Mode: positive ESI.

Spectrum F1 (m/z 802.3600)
	477.1978	5
	454.2296	8
	418.4208	5
	326.1745	7 [C20H24NO3+]
	308.1624	5 [C16H18N7+]
	300.1529	5
	288.2964	5
	213.0867	29 [C9H13N2O4+]
	196.0613	5
	185.0925	26 [C8H13N2O3+]
	183.1488	6 [C10H19N2O+]
	117.0875	4
	101.0707	9 [C4H9N2O+]
	86.0966	100 [C5H12N+]
	84.0811	6 [C5H10N+]
	84.0448	7 [C4H6NO+]
	81.9352	4
	70.0655	33 [C4H8N+]
	60.9180	5
ID: Best ion formula, uncertain: C32H52N9O15+. A better scan would help confirm this. (p = 0.72). tR 41 s.
Ranked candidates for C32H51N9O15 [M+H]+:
- CCC(C)C(NC(=O)C1CCCN1C(=O)C(N)CC(=O)O)C(=O)NC(CCC(N)=O)C(=O)NC(CC(N)=O)C(=O)NC(C(=O)NC(CC(=O)O)C(=O)O)C(C)O (in silico), p=11%
- other, p=89%

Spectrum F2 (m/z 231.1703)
	231.1708	5 [precursor]
	185.1649	3
	132.1019	4 [C6H14NO2+ (loss of C5H9NO)]
	118.0863	3
	87.0998	2
	86.0965	100 [C5H12N+]
	85.0285	1
	73.0843	1
	72.0811	59 [C4H10N+]
	71.0688	5
	70.0655	12 [C4H8N+]
	55.0547	3
ID: [M+H]+ of C11H22N2O3; a weak lead is ValylIsoleucine, CCC(C)C(NC(=O)C(N)C(C)C)C(=O)O or something close to it. (p = 0.55). tR 41 s.

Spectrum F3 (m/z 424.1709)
	353.1801	14
	311.1223	4
	277.1542	4 [C15H21N2O3+]
	277.1187	16 [C14H17N2O4+]
	259.0918	9 [C10H15N2O6+]
	251.1026	8 [C12H15N2O4+]
	249.1601	14 [C14H21N2O2+]
	249.1237	31 [C13H17N2O3+]
	241.0820	7 [C10H13N2O5+]
	223.1080	24 [C11H15N2O3+]
	207.1122	3
	186.0913	10 [C12H12NO+]
	175.1080	7 [C7H15N2O3+]
	156.0765	4
	148.0604	13 [C5H10NO4+]
	147.0765	14 [C5H11N2O3+]
	136.0758	50 [C8H10NO+]
	130.0500	16 [C5H8NO3+]
	129.1022	5
	121.0843	5
	120.0809	100 [C8H10N+]
	110.0714	13 [C5H8N3+]
	102.0550	13 [C4H8NO2+]
	86.0965	35 [C5H12N+]
	84.0809	8 [C5H10N+]
	84.0445	15 [C4H6NO+]
	72.0811	18 [C4H10N+]
	70.0655	10 [C4H8N+]
ID: [M+H]+ of C19H25N3O8; a weak lead is Phe-Glu-Glu, NC(Cc1ccccc1)C(=O)NC(CCC(=O)O)C(=O)NC(CCC(=O)O)C(=O)O or something close to it. (p = 0.52). tR 41 s.
Ranked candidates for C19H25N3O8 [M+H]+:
- Phe-Glu-Glu, NC(Cc1ccccc1)C(=O)NC(CCC(=O)O)C(=O)NC(CCC(=O)O)C(=O)O, p=39%
- Glu-Phe-Glu, NC(CCC(=O)O)C(=O)NC(Cc1ccccc1)C(=O)NC(CCC(=O)O)C(=O)O, p=9%
- other, p=52%

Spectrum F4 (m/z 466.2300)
	466.2242	35
	262.1041	11 [C9H16N3O6+]
	246.1444	10 [C10H20N3O4+]
	237.1343	9
	221.0941	15 [C14H11N3+•]
	219.1490	18 [C13H19N2O+]
	205.0975	27 [C11H13N2O2+]
	203.1028	11 [C8H15N2O4+]
	191.0666	12 [C6H11N2O5+]
	177.1023	58 [C10H13N2O+]
	173.1289	10 [C8H17N2O2+]
	166.0613	11 [C7H8N3O2+]
	156.0772	13 [C6H10N3O2+]
	147.0765	57 [C5H11N2O3+]
	136.0758	36 [C8H10NO+]
	134.0445	14 [C4H8NO4+]
	130.0500	29 [C5H8NO3+]
	129.1027	13
	129.0659	15 [C5H9N2O2+]
	120.0809	100 [C8H10N+]
	110.0714	49 [C5H8N3+]
	104.0528	21
	101.0712	11 [C4H9N2O+]
	86.0964	23 [C5H12N+]
	84.0809	14 [C5H10N+]
	84.0446	11 [C4H6NO+]
	72.0811	75 [C4H10N+]
	70.0655	64 [C4H8N+]
ID: Best ion formula, uncertain: C21H32N5O7+. This ion alone may not settle the call. (p = 0.71). tR 42 s.

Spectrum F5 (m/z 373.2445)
	373.2451	4 [precursor]
	260.1964	3
	260.1606	11 [C11H22N3O4+]
	243.1342	2
	227.1756	8 [C12H23N2O2+]
	215.1390	2
	213.1599	2
	199.1805	26 [C11H23N2O+]
	185.1650	3
	155.0818	2
	147.1127	11 [C6H15N2O2+]
	147.0765	76 [C5H11N2O3+]
	132.1018	2
	130.0864	7 [C6H12NO2+]
	130.0499	39 [C5H8NO3+]
	129.1023	9
	129.0660	2
	127.0868	2
	116.0706	2
	110.0712	2
	102.0549	2
	101.0710	6 [C4H9N2O+]
	87.0997	2
	86.0965	100 [C5H12N+]
	84.0809	9 [C5H10N+]
	84.0445	9 [C4H6NO+]
	72.0811	6 [C4H10N+]
	70.0654	8 [C4H8N+]
ID: [M+H]+ of C17H32N4O5; a weak lead is Ile-Ile-Gln, CCC(C)C(N)C(=O)NC(C(=O)NC(CCC(N)=O)C(=O)O)C(C)CC or something close to it. Likely class: Polypeptides. (p = 0.52). tR 42 s.
Ranked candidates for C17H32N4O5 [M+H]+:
- Ile-Ile-Gln, CCC(C)C(N)C(=O)NC(C(=O)NC(CCC(N)=O)C(=O)O)C(C)CC, p=12%
- Ile-Leu-Gln, CCC(C)C(N)C(=O)NC(CC(C)C)C(=O)NC(CCC(N)=O)C(=O)O, p=4%
- Leu-Leu-Gln, CC(C)CC(N)C(=O)NC(CC(C)C)C(=O)NC(CCC(N)=O)C(=O)O, p=3%
- other, p=81%

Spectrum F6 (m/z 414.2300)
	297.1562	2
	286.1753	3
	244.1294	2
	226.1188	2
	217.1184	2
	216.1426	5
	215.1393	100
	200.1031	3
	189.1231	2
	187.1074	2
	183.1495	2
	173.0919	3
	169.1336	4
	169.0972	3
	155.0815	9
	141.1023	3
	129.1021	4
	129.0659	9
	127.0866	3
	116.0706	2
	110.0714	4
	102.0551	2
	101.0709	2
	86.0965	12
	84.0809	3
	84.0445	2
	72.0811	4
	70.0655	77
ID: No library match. Formula: undetermined. Low-mass fragments fit 155.0815 C7H11N2O2+, 129.0659 C5H9N2O2+, 86.0965 C5H12N+, 70.0655 C4H8N+. tR 42 s.

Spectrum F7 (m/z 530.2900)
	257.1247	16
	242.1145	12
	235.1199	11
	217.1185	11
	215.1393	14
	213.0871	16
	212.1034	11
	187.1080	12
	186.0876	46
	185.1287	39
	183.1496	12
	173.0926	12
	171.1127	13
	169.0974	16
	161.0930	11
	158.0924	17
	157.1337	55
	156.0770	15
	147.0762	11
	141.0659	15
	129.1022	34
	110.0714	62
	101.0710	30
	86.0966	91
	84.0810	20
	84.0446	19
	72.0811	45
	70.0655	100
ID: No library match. Tentative formulas, best first: C25H44N3O7S+ (score 0.34, explains 100%). Low-mass fragments fit 173.0926 C7H13N2O3+, 169.0974 C8H13N2O2+, 158.0924 C6H12N3O2+, 157.1337 C8H17N2O+, 156.0770 C6H10N3O2+, 147.0762 C5H11N2O3+, 141.0659 C6H9N2O2+, 110.0714 C5H8N3+, 101.0710 C4H9N2O+, 86.0966 C5H12N+, 84.0810 C5H10N+, 84.0446 C4H6NO+, 72.0811 C4H10N+, 70.0655 C4H8N+. tR 42 s.

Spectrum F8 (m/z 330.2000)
	330.2025	11 [precursor]
	312.1919	3
	243.1339	2
	218.1229	3
	217.1187	81 [C9H17N2O4+]
	215.1397	2
	211.1444	14 [C11H19N2O2+]
	201.1235	2
	199.1081	6 [C9H15N2O3+]
	183.1494	17 [C10H19N2O+]
	173.1287	2
	143.1182	2
	132.1019	2
	129.1023	4
	129.0661	2
	126.0552	2
	120.0805	2
	120.0657	3
	116.0707	7 [C5H10NO2+]
	102.0551	3
	98.0602	3
	86.0966	38 [C5H12N+]
	84.0809	4
	84.0445	4 [C4H6NO+]
	74.0603	9 [C3H8NO+]
	72.0811	7 [C4H10N+]
	71.0689	2
	70.0655	100 [C4H8N+]
ID: Ion C15H28N3O5+, likely [M+H]+ of C15H27N3O5; structure open. (p = 0.73). tR 43 s.
Ranked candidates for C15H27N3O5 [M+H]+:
- Ile-Pro-Thr, CCC(C)C(N)C(=O)N1CCCC1C(=O)NC(C(=O)O)C(C)O, p=7%
- Leu-Pro-Thr, CC(C)CC(N)C(=O)N1CCCC1C(=O)NC(C(=O)O)C(C)O, p=3%
- other, p=90%

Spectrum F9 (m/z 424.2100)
	353.1802	17
	311.1237	15 [C14H19N2O6+]
	277.1544	9 [C15H21N2O3+]
	277.1184	7 [C14H17N2O4+]
	259.0901	3
	251.1023	4
	249.1598	37 [C14H21N2O2+]
	249.1232	13 [C13H17N2O3+]
	223.1556	3
	223.1080	13 [C11H15N2O3+]
	186.0914	3
	175.1070	3
	156.0773	5 [C6H10N3O2+]
	148.0606	13 [C5H10NO4+]
	147.1127	4
	147.0766	9 [C5H11N2O3+]
	137.0791	4
	136.0758	100 [C8H10NO+]
	130.0499	10 [C5H8NO3+]
	129.1024	6
	120.0808	66 [C8H10N+]
	110.0712	13 [C5H8N3+]
	102.0549	6 [C4H8NO2+]
	86.0965	73 [C5H12N+]
	84.0808	6 [C5H10N+]
	84.0445	11 [C4H6NO+]
	72.0810	11 [C4H10N+]
	70.0655	6 [C4H8N+]
ID: Best ion formula, uncertain: C20H30N3O7+. A better scan would help confirm this. (p = 0.53). tR 44 s.
Ranked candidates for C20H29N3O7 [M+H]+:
- Ile-Tyr-Glu, CCC(C)C(N)C(=O)NC(Cc1ccc(O)cc1)C(=O)NC(CCC(=O)O)C(=O)O, p=19%
- Leu-Tyr-Glu, CC(C)CC(N)C(=O)NC(Cc1ccc(O)cc1)C(=O)NC(CCC(=O)O)C(=O)O, p=3%
- other, p=78%

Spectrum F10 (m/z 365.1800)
	365.1797	100 [precursor]
	269.1251	6
	268.1267	17 [C10H19N3NaO4+ (loss of C5H7NO)]
	266.1106	6 [C10H17N3NaO4+ (loss of C5H9NO)]
	252.0954	55 [C9H15N3NaO4+]
	251.1503	15 [C12H19N4O2+]
	235.1189	6 [C11H15N4O2+]
	234.0849	18 [C9H13N3NaO3+]
	223.1553	12 [C11H19N4O+]
	217.0819	10 [C8H13N2O5+]
	201.1235	25 [C9H17N2O3+]
	191.1176	16 [C11H15N2O+]
	178.1341	6 [C10H16N3+]
	156.1026	8 [C8H14NO2+]
	156.0769	25 [C6H10N3O2+]
	155.0428	22 [C4H8N2NaO3+]
	148.0601	6 [C5H10NO4+]
	130.0499	11 [C5H8NO3+]
	129.1022	11
	120.0809	38 [C8H10N+]
	110.0714	46 [C5H8N3+]
	102.0549	7 [C4H8NO2+]
	88.0395	8 [C3H6NO2+]
	86.0966	44 [C5H12N+]
	84.0809	14 [C5H10N+]
	84.0446	11 [C4H6NO+]
	72.0811	24 [C4H10N+]
	70.0655	37 [C4H8N+]
ID: Ion C15H26N4NaO5+, likely [M+Na]+ of C15H26N4O5; structure open. This ion alone may not settle the call. (p = 0.81). tR 44 s.

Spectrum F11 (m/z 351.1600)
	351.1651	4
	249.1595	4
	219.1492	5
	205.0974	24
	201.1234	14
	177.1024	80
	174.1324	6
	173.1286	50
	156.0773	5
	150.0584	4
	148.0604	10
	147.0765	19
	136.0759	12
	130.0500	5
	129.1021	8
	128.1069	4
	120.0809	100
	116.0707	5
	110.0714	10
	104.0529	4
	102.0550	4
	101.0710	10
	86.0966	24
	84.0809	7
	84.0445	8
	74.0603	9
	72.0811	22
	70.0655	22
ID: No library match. Formula: undetermined. Low-mass fragments fit 173.1286 C8H17N2O2+, 147.0765 C5H11N2O3+, 136.0759 C8H10NO+, 120.0809 C8H10N+, 116.0707 C5H10NO2+, 110.0714 C5H8N3+, 101.0710 C4H9N2O+, 86.0966 C5H12N+, 84.0809 C5H10N+, 84.0445 C4H6NO+, 74.0603 C3H8NO+, 72.0811 C4H10N+, 70.0655 C4H8N+. tR 44 s.

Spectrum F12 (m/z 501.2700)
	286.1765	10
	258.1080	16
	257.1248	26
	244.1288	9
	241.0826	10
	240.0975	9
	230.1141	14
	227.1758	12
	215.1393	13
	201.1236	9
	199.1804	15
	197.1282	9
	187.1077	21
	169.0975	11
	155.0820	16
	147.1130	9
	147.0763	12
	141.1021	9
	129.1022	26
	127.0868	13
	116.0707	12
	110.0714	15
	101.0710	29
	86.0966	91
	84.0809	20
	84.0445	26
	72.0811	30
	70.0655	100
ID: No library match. Formula: undetermined. Low-mass fragments fit 169.0975 C8H13N2O2+, 155.0820 C7H11N2O2+, 147.1130 C6H15N2O2+, 147.0763 C5H11N2O3+, 127.0868 C6H11N2O+, 116.0707 C5H10NO2+, 110.0714 C5H8N3+, 101.0710 C4H9N2O+, 86.0966 C5H12N+, 84.0809 C5H10N+, 84.0445 C4H6NO+, 72.0811 C4H10N+, 70.0655 C4H8N+. tR 45 s.

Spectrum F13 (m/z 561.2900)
	346.1617	11 [C14H24N3O7+]
	258.1081	6 [C10H16N3O5+]
	244.0938	16 [C9H14N3O5+]
	231.0978	6 [C9H15N2O5+]
	229.1185	10 [C10H17N2O4+]
	227.1034	14
	217.0826	6
	215.1398	13 [C10H19N2O3+]
	201.1234	36 [C9H17N2O3+]
	201.0870	6 [C8H13N2O4+]
	199.1077	11 [C9H15N2O3+]
	187.1442	12 [C9H19N2O2+]
	187.0716	15 [C7H11N2O4+]
	185.1289	21 [C9H17N2O2+]
	173.1287	17 [C8H17N2O2+]
	173.0923	17 [C7H13N2O3+]
	159.0770	7 [C6H11N2O3+]
	157.1335	33 [C8H17N2O+]
	147.1129	13 [C6H15N2O2+]
	129.1024	38
	102.0550	16 [C4H8NO2+]
	101.0710	28 [C4H9N2O+]
	86.0965	100 [C5H12N+]
	84.0809	18 [C5H10N+]
	84.0443	21 [C4H6NO+]
	74.0604	15 [C3H8NO+]
	72.0811	37 [C4H10N+]
	70.0655	67 [C4H8N+]
ID: Best ion formula, uncertain: C23H41N6O10+. A better scan would help confirm this. (p = 0.73). tR 45 s.

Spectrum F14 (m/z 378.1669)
	378.1653	4 [precursor]
	281.1124	8 [C13H17N2O5+ (loss of C5H7NO)]
	280.1353	2
	245.1295	12 [C14H17N2O2+]
	219.1496	6 [C13H19N2O+]
	217.1349	35
	189.1232	2
	183.1129	2
	169.1335	17 [C9H17N2O+]
	159.0924	3
	150.0586	4
	132.1021	4
	130.0500	2
	129.1021	8
	120.0809	33 [C8H10N+]
	116.0710	4 [C5H10NO2+]
	110.0713	14 [C5H8N3+]
	104.0530	12
	102.0547	2
	88.0395	5 [C3H6NO2+]
	86.0966	30 [C5H12N+]
	84.0809	9 [C5H10N+]
	84.0446	5 [C4H6NO+]
	72.0811	15 [C4H10N+]
	71.0687	5
	70.0655	100 [C4H8N+]
	60.0448	4 [C2H6NO+]
	56.0499	4
ID: [M+H]+ of C18H23N3O6; a weak lead is Pro-Phe-Asp, O=C(O)CC(NC(=O)C(Cc1ccccc1)NC(=O)C1CCCN1)C(=O)O or something close to it. (p = 0.67). tR 46 s.
Ranked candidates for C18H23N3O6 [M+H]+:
- Pro-Phe-Asp, O=C(O)CC(NC(=O)C(Cc1ccccc1)NC(=O)C1CCCN1)C(=O)O, p=67%
- other, p=33%

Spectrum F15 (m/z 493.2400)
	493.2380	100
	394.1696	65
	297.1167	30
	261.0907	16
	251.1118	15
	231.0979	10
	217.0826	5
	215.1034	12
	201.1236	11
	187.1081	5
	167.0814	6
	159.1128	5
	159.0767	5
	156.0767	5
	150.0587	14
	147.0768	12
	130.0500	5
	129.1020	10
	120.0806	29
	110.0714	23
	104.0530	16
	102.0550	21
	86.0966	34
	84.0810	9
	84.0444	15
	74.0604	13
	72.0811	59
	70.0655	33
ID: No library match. Formula: undetermined. Low-mass fragments fit 159.1128 C7H15N2O2+, 159.0767 C6H11N2O3+, 156.0767 C6H10N3O2+, 147.0768 C5H11N2O3+, 130.0500 C5H8NO3+, 120.0806 C8H10N+, 110.0714 C5H8N3+, 102.0550 C4H8NO2+, 86.0966 C5H12N+, 84.0810 C5H10N+, 84.0444 C4H6NO+, 74.0604 C3H8NO+, 72.0811 C4H10N+, 70.0655 C4H8N+. tR 46 s.

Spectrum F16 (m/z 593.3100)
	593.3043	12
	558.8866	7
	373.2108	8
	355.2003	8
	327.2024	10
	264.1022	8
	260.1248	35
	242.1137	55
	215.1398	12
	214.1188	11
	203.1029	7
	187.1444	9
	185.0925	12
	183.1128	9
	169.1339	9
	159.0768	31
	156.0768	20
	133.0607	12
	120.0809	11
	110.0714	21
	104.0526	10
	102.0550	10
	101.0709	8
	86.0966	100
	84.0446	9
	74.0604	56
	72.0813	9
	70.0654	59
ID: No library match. Formula: undetermined. Low-mass fragments fit 169.1339 C9H17N2O+, 159.0768 C6H11N2O3+, 156.0768 C6H10N3O2+, 120.0809 C8H10N+, 110.0714 C5H8N3+, 102.0550 C4H8NO2+, 101.0709 C4H9N2O+, 86.0966 C5H12N+, 84.0446 C4H6NO+, 74.0604 C3H8NO+, 72.0813 C4H10N+, 70.0654 C4H8N+. tR 47 s.

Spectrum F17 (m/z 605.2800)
	403.1480	6
	274.1044	6 [C10H16N3O6+]
	245.0771	10 [C9H13N2O6+]
	244.0931	9 [C9H14N3O5+]
	231.0974	16 [C9H15N2O5+]
	230.1135	9 [C9H16N3O4+]
	217.0826	36
	213.0872	7 [C9H13N2O4+]
	202.0823	9 [C7H12N3O4+]
	201.1241	18 [C9H17N2O3+]
	199.1078	6 [C9H15N2O3+]
	189.0875	10 [C7H13N2O4+]
	187.0719	6
	159.0761	16 [C6H11N2O3+]
	155.0813	6 [C7H11N2O2+]
	141.0658	7 [C6H9N2O2+]
	129.1026	14
	102.0551	26 [C4H8NO2+]
	101.0709	9 [C4H9N2O+]
	87.1000	6
	87.0555	7 [C3H7N2O+]
	86.0966	100 [C5H12N+]
	84.0809	19 [C5H10N+]
	84.0445	27 [C4H6NO+]
	74.0603	10 [C3H8NO+]
	72.0812	37 [C4H10N+]
	70.0655	25 [C4H8N+]
	60.0448	8 [C2H6NO+]
ID: Best ion formula, uncertain: C24H41N6O12+. A better scan would help confirm this. (p = 0.72). tR 47 s.

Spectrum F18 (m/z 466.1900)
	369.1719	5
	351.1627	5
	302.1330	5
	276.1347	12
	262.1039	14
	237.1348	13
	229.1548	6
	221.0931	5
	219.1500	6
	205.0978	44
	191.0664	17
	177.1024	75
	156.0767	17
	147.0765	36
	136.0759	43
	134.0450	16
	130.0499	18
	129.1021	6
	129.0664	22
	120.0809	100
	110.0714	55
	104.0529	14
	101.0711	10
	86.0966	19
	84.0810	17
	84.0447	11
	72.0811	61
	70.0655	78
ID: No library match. Formula: undetermined. Low-mass fragments fit 156.0767 C6H10N3O2+, 147.0765 C5H11N2O3+, 136.0759 C8H10NO+, 130.0499 C5H8NO3+, 129.0664 C5H9N2O2+, 120.0809 C8H10N+, 110.0714 C5H8N3+, 101.0711 C4H9N2O+, 86.0966 C5H12N+, 84.0810 C5H10N+, 84.0447 C4H6NO+, 72.0811 C4H10N+, 70.0655 C4H8N+. tR 47 s.

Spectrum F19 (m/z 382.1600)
	310.1731	15
	270.1053	7
	263.1031	9 [C13H15N2O4+]
	235.1083	29 [C12H15N2O3+]
	217.0994	10
	217.0800	9
	215.1389	5 [C10H19N2O3+]
	207.1132	6 [C11H15N2O2+]
	201.1239	6 [C9H17N2O3+]
	175.0868	6 [C10H11N2O+]
	173.1286	32 [C8H17N2O2+]
	156.0770	57 [C6H10N3O2+]
	136.0756	16 [C8H10NO+]
	130.0498	7 [C5H8NO3+]
	129.1023	6
	121.0844	5
	120.0809	100 [C8H10N+]
	116.0709	6 [C5H10NO2+]
	110.0714	34 [C5H8N3+]
	105.0658	6 [C3H9N2O2+]
	101.0709	8 [C4H9N2O+]
	86.0965	27 [C5H12N+]
	84.0808	7 [C5H10N+]
	84.0446	7 [C4H6NO+]
	74.0603	7 [C3H8NO+]
	72.0810	12 [C4H10N+]
	70.0655	24 [C4H8N+]
	60.0448	6 [C2H6NO+]
ID: [M+H]+ of C17H23N3O7; a weak lead is Phe-Asp-Thr, CC(O)C(NC(=O)C(CC(=O)O)NC(=O)C(N)Cc1ccccc1)C(=O)O or something close to it. (p = 0.52). tR 47 s.
Ranked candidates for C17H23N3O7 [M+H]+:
- Phe-Asp-Thr, CC(O)C(NC(=O)C(CC(=O)O)NC(=O)C(N)Cc1ccccc1)C(=O)O, p=41%
- Phe-Ser-Glu, NC(Cc1ccccc1)C(=O)NC(CO)C(=O)NC(CCC(=O)O)C(=O)O, p=5%
- Ser-Phe-Glu, NC(CO)C(=O)NC(Cc1ccccc1)C(=O)NC(CCC(=O)O)C(=O)O, p=3%
- other, p=51%

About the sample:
Species: Mus musculus
Acquired on: Q Exactive
Study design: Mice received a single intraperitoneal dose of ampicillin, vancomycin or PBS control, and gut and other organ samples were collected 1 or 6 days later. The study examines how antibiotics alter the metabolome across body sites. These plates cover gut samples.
Sample metadata: material: jejunum; extract: methanol-water (1:1); method: reverse phase C18, positive ESI, Q Exactive
Data set: ABX 3D Mouse Plates 1-16
